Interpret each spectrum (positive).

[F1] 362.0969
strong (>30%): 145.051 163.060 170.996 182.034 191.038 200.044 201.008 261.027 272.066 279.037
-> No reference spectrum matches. Formula: undetermined. Precursor loses C6H10O5 to 200.044, C6H12O6 to 182.034. Eluted at 23 s.

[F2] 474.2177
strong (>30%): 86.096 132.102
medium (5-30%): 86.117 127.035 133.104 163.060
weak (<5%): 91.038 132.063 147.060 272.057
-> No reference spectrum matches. Formula: undetermined. Small ions: 132.102 C6H14NO2+, 86.096 C5H12N+. Commonly read as 86.096 (leucine or isoleucine immonium), though other structures fit. Eluted at 24 s.

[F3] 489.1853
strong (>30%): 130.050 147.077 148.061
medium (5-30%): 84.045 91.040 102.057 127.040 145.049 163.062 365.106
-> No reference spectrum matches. Formula: undetermined. Small ions: 130.050 C5H8NO3+, 84.045 C4H6NO+. Eluted at 27 s.

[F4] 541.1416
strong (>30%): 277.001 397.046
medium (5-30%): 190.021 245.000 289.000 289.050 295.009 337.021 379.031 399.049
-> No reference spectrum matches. Formula: undetermined. Eluted at 30 s.

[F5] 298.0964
strong (>30%): 136.061 [C5H6N5+]
medium (5-30%): 95.083 109.052 126.033 167.023 178.048 [C7H6N4O2+•] 180.924 197.186 275.152 283.029
-> Tentatively 5'-methylthioadenosine, CSCC1OC(n2cnc3c(N)ncnc32)C(O)C1O or a related isomer (C11H15N5O3S, [M+H]+). Likely class: 5'-deoxyribonucleosides. This scan alone may not settle the call. Estimated probability 0.54. Eluted at 61 s.
Possible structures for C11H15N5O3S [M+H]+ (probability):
- 5'-methylthioadenosine, CSCC1OC(n2cnc3c(N)ncnc32)C(O)C1O: 0.30
- CSC1C(O)C(CO)OC1n1cnc2c(N)ncnc21: 0.03
- none of these: 0.67

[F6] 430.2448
strong (>30%): 159.065 [C7H11O4+] 216.124
medium (5-30%): 160.068 222.940 236.936 240.052 242.139 298.223 [C14H28N5O2+] 301.019 323.388
-> Tentative composition C22H32N5O4+. Estimated probability 0.52. Eluted at 205 s.

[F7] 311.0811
strong (>30%): 108.044 [C6H6NO+] 156.011 [C6H6NO2S+ (*S(=O)(=O)c1ccc(N)cc1)] 156.077 [C6H10N3O2+ (*Nc1cc(OC)nc(OC)n1)]
medium (5-30%): 92.050 [C6H6N+ (*c1ccc(N)cc1)] 154.060 [C6H8N3O2+ (*Nc1cc(OC)nc(OC)n1)] 157.079 173.058 [C9H7N3O+•] 230.079 245.104 [C12H13N4O2+] 311.083 [C12H15N4O4S+ precursor]
-> [M+H]+ of C12H14N4O4S, probably Sulfadimethoxine, COc1cc(NS(=O)(=O)c2ccc(N)cc2)nc(OC)n1. Likely class: Benzene and substituted derivatives. Estimated probability 0.78. Eluted at 233 s.
Possible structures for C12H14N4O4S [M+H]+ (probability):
- Sulfadimethoxine, COc1cc(NS(=O)(=O)c2ccc(N)cc2)nc(OC)n1: 0.78
- sulphamoprine, COc1cc(OC)nc(NS(=O)(=O)c2ccc(N)cc2)n1: 0.09
- Sulfadoxine, COc1ncnc(NS(=O)(=O)c2ccc(N)cc2)c1OC: 0.05
- none of these: 0.08

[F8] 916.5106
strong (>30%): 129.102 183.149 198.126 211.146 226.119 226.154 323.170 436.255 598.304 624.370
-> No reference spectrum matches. Formula: undetermined. Eluted at 302 s.

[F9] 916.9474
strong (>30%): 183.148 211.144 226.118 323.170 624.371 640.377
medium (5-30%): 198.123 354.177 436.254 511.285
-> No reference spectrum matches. Formula: undetermined. Eluted at 308 s.

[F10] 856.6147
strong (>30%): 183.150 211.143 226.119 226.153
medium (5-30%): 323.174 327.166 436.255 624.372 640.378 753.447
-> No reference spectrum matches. Formula: undetermined. Eluted at 311 s.

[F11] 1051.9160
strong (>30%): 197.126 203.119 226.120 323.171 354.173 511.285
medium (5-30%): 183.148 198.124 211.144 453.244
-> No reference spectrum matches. Formula: undetermined. Eluted at 317 s.

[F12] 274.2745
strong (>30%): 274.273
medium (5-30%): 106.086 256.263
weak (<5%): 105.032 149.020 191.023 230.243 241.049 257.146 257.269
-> The ion is C16H36NO2+. Eluted at 320 s.

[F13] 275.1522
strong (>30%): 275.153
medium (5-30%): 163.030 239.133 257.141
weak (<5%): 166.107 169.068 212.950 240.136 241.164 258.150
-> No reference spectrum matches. Formula: undetermined. Precursor loses H2O to 257.141, H2S to 241.164. Eluted at 417 s.

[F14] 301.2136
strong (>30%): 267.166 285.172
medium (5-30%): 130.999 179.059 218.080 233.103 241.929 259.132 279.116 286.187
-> Tentative composition C18H30NaO2+. This scan alone may not settle the call. Some main peaks are unassigned, so the spectrum may be mixed. Eluted at 464 s.

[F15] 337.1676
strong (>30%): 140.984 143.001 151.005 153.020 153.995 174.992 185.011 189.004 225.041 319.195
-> Reads as metal adduct ion. This scan alone may not settle the call. Estimated probability 0.69. Eluted at 486 s.

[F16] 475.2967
strong (>30%): 251.047 [C12H12O4P+] 307.111 [C16H20O4P+]
medium (5-30%): 109.101 [C8H13+] 222.164 269.061 279.039 308.108 337.196 363.166 364.173
-> Tentatively bis(2,4-ditert-butylphenyl) hydrogen phosphate, CC(C)(C)c1ccc(OP(=O)(O)Oc2ccc(C(C)(C)C)cc2C(C)(C)C)c(C(C)(C)C)c1 (C28H43O4P, [M+H]+). Likely class: Organic phosphoric acids and derivatives. This scan alone may not settle the call. Estimated probability 0.54. Eluted at 492 s.
Possible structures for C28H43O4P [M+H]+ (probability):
- bis(2,4-ditert-butylphenyl) hydrogen phosphate, CC(C)(C)c1ccc(OP(=O)(O)Oc2ccc(C(C)(C)C)cc2C(C)(C)C)c(C(C)(C)C)c1: 0.54
- none of these: 0.46

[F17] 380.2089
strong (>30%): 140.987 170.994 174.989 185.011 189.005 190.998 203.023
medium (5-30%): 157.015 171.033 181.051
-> Reads as metal adduct ion. Estimated probability 0.60. Eluted at 514 s.

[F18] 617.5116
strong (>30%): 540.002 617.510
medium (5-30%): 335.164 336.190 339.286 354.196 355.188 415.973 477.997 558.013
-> Tentative composition C37H70NaO5+. This scan alone may not settle the call. Some main peaks are unassigned, so the spectrum may be mixed. Eluted at 514 s.

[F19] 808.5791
strong (>30%): 146.982 [C2H5NaO4P+] 184.072 207.997 [C3H8NNaO6P+] 625.517 808.579 [C44H84NNaO8P+ precursor]
medium (5-30%): 603.538 [C42H69NO+•] 604.541 626.521 749.510 [C41H75NaO8P+] 750.519 [C41H76NaO8P+•]
-> Tentative composition C44H84NNaO8P+. Likely class: Glycerophospholipids. This scan alone may not settle the call. Estimated probability 0.81. Eluted at 515 s.

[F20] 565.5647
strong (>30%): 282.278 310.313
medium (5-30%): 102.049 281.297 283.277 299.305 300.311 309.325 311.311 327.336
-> The ion is C36H73N2O2+. This scan alone may not settle the call. Eluted at 548 s.

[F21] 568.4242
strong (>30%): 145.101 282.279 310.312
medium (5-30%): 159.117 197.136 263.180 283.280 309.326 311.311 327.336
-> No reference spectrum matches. Formula: undetermined. Small ions: 159.117 C12H15+, 145.101 C11H13+. Eluted at 551 s.

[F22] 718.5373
strong (>30%): 184.072 577.520 [C37H69O4+] 578.517
medium (5-30%): 239.239 339.293 [C24H37N+•] 389.268 [C24H37O4+] 447.296 575.498 579.533 [C37H71O4+] 622.426
-> The ion is C39H77NO8P+. Likely class: Glycerophospholipids. This scan alone may not settle the call. Estimated probability 0.97. Eluted at 551 s.

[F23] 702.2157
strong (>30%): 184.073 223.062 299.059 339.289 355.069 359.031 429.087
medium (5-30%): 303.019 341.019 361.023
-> Reads as siloxane background ion. Estimated probability 0.95. Eluted at 575 s.

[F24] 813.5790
strong (>30%): 184.073 [C5H15NO4P+]
medium (5-30%): 175.134 389.249 [C27H33O2+] 447.293 505.335 621.413 679.451
weak (<5%): 233.178 563.382 [C28H56N2O7P+] 737.495
-> Tentative composition C44H82N2O9P+. This scan alone may not settle the call. Estimated probability 0.72. Eluted at 586 s.

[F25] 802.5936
strong (>30%): 117.091 [C6H13O2+] 184.073 [C5H15NO4P+]
medium (5-30%): 115.095 157.123 [C9H17O2+] 175.132 271.189 389.249 [C27H33O2+] 447.292 448.296 505.333
-> Tentatively the lipid PC 36:2;O (C44H84NO9P, [M+H]+). Estimated probability 0.66. Eluted at 587 s.

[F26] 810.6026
strong (>30%): 184.073 [C5H15NO4P+]
medium (5-30%): 117.091 [C6H13O2+] 175.132 185.074 208.001 [C5H7NO6P+] 233.175 [C12H25O4+] 505.333 [C29H48NO4P+•] 563.377 621.411 679.457 [C38H66NO7P+•]
-> Likely the lipid PC 38:4 (C46H84NO8P, [M+H]+). Estimated probability 0.88. Eluted at 587 s.

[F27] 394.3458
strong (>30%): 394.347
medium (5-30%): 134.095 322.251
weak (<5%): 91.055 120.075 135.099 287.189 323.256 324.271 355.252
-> The ion is C28H44N+. This scan alone may not settle the call. Eluted at 595 s.

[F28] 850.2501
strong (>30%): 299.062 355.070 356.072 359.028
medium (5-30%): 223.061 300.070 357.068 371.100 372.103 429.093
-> Reads as siloxane background ion. Estimated probability 0.95. Eluted at 623 s.

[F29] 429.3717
strong (>30%): 165.091 [C10H13O2+]
medium (5-30%): 149.095 [C10H13O+] 163.111 164.082 166.094 175.111 [C12H15O+] 177.091 [C11H13O2+] 191.106 [C12H15O2+] 205.121 [C13H17O2+] 219.138 [C14H19O2+]
-> Likely formula C29H48O2 ([M+H]+, ion C29H49O2+). Likely class: Prenol lipids. Estimated probability 0.73. Eluted at 632 s.
Possible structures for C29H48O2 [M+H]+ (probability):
- C=C(C)CCCC(C)CCCC(C)CCCC1(C)CCc2c(C)c(O)c(C)c(C)c2O1: 0.30
- C=C(C)C(CCC(C)CCCC(C)C)CCC1(C)CCc2c(C)c(O)c(C)c(C)c2O1: 0.03
- none of these: 0.67

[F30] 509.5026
strong (>30%): 254.249 [C16H32NO+] 282.278 [C18H36NO+]
medium (5-30%): 226.217 [C14H28NO+] 281.296 [C18H37N2+] 283.282 285.813 299.314 307.796 318.792 509.495
-> Tentative composition C32H65N2O2+. This scan alone may not settle the call. Estimated probability 0.77. Eluted at 634 s.

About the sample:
Source: Homo sapiens
Mass spectrometer: maXis
Study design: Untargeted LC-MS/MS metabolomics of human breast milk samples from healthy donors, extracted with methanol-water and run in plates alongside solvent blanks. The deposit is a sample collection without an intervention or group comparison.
Extract: methanol-water (4:1)
Material: breast milk
Clinical group: healthy
Method: positive ESI, C18 RP-UPLC, maXis Impact, 5 uL injection
